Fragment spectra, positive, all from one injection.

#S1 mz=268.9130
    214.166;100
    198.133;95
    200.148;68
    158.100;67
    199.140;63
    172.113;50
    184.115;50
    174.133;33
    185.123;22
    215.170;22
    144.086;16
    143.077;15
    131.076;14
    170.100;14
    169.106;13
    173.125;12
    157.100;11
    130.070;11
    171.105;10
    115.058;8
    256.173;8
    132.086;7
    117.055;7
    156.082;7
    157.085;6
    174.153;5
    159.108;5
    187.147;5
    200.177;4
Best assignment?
No annotation. Elutes at 4.3 min.

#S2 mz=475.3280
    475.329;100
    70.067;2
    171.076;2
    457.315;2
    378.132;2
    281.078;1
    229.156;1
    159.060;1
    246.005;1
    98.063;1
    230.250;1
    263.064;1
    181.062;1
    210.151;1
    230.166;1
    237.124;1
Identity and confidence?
Tentative composition C24H44N4NaO4+. Another ion of the same compound would help confirm this. Elutes at 0.9 min.

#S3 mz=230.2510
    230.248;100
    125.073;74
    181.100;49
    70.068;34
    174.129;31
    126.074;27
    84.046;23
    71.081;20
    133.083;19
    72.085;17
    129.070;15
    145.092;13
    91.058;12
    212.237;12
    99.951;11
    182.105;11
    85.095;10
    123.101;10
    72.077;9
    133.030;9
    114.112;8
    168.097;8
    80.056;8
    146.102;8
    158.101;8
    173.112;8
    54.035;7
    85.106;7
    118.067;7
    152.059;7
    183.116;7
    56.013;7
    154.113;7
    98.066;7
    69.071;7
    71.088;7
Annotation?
No confident match or formula. Elutes at 1.0 min.

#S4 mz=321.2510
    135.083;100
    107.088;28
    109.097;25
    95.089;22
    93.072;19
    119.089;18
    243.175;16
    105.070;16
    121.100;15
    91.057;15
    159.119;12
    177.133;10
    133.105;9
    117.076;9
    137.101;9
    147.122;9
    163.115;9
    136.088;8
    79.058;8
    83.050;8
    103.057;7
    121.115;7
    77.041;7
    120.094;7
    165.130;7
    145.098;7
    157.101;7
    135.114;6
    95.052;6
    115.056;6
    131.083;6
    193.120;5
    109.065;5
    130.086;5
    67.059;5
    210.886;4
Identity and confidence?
Small ions: 145.098 C6H13N2O2+, 135.114 C5H15N2O2+, 115.056 C9H7+, 105.070 C8H9+, 83.050 C5H7O+. Elutes at 4.6 min.

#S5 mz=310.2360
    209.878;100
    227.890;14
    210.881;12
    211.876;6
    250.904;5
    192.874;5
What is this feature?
Tentative composition C16H33NNaO3+. Another ion of the same compound would help confirm this. Much of the strong signal is not assigned to this ion. Elutes at 3.4 min.

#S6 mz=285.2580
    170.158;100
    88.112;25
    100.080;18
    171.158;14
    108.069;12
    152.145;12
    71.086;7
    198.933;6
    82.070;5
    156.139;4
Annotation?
Small ions: 71.086 C5H11+. Elutes at 2.0 min.

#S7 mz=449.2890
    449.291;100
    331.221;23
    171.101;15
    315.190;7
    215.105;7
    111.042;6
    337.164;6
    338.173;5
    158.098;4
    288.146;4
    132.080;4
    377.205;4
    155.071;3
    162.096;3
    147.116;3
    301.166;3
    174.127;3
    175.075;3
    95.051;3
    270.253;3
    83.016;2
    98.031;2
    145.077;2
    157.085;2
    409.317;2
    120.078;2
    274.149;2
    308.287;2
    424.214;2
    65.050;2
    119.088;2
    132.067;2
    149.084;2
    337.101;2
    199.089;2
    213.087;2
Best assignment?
Small ions: 158.098 C11H12N+, 145.077 C9H9N2+, 132.067 C5H10NO3+. Elutes at 5.7 min.

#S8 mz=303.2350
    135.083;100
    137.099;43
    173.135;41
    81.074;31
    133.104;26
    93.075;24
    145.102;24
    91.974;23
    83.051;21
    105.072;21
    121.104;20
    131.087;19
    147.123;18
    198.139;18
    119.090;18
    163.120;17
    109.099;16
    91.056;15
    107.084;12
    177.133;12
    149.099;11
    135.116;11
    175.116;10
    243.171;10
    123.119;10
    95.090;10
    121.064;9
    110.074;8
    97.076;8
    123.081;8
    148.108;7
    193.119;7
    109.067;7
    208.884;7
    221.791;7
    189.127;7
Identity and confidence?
The ion is C20H31O2+. Much of the strong signal is not assigned to this ion. Elutes at 4.5 min.

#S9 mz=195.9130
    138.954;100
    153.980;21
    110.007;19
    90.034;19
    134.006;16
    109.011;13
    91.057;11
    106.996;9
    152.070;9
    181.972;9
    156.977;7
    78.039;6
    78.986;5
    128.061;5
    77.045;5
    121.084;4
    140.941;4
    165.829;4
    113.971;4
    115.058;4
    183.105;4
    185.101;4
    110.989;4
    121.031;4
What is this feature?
Reads as inorganic or metal-containing ion. This scan alone may not settle the call. Elutes at 2.2 min.

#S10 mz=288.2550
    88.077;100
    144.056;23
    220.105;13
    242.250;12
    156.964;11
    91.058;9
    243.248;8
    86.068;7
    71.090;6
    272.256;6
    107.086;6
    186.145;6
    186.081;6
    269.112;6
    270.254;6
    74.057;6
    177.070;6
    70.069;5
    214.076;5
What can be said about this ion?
Likely formula C16H33NO3 ([M+H]+, ion C16H34NO3+). Much of the strong signal is not assigned to this ion. Elutes at 1.7 min.

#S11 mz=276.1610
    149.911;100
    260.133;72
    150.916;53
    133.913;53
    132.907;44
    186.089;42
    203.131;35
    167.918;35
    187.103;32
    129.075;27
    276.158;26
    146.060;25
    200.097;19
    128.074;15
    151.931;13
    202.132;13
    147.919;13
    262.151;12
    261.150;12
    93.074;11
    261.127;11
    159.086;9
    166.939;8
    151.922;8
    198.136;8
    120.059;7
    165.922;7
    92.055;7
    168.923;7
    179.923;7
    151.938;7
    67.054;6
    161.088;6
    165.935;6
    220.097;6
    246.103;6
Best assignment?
Tentative composition C16H22NO3+. This scan alone may not settle the call. Much of the strong signal is not assigned to this ion. Elutes at 4.9 min.

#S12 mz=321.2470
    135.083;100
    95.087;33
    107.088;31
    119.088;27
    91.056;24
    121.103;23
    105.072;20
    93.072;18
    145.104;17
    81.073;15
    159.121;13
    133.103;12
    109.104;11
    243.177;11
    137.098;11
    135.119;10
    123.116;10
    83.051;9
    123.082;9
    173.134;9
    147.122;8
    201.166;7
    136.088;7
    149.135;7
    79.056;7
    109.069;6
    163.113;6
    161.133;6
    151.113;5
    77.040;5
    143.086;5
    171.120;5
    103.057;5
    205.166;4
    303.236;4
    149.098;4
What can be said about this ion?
Not annotated. Elutes at 4.5 min.

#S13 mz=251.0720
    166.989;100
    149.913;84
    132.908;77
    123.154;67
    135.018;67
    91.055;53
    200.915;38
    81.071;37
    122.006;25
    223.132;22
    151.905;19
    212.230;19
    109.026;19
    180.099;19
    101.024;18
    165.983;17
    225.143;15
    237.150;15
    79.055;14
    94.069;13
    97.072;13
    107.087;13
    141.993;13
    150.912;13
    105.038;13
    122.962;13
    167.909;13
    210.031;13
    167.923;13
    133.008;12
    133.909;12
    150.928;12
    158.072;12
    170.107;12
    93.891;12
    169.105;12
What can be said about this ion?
Small ions: 158.072 C9H8N3+, 101.024 C4H5O3+, 79.055 C6H7+. Elutes at 3.5 min.

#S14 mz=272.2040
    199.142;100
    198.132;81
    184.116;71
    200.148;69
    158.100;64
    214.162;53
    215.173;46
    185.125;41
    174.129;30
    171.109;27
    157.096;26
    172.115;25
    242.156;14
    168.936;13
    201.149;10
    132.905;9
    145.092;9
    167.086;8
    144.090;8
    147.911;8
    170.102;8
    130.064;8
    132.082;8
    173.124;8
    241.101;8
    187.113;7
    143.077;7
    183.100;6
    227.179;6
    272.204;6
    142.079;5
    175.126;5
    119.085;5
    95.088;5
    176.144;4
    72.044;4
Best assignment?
Small ions: 174.129 C12H16N+, 132.082 C9H10N+. Elutes at 4.2 min.

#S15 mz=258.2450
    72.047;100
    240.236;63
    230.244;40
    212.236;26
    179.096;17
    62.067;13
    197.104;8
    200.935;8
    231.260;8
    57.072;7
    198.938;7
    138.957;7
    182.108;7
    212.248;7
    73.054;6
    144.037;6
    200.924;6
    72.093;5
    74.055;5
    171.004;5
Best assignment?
Tentative composition C15H32NO2+. Much of the strong signal is not assigned to this ion. Elutes at 5.2 min.

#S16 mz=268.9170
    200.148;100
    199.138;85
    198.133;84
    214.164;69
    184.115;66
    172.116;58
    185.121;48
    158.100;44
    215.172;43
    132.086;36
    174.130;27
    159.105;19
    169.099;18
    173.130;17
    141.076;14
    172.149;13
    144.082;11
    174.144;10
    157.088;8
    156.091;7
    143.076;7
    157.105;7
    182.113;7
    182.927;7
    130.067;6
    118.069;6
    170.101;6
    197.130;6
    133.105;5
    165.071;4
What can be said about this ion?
Not annotated. Elutes at 4.2 min.

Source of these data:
MS platform: Xevo G2 Q-Tof
Preparation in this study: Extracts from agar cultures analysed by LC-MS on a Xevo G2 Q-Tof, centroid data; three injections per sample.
Sample metadata: medium: LB; run type: medium control
Title: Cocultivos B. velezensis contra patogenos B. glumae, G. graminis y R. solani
Tags: coculture
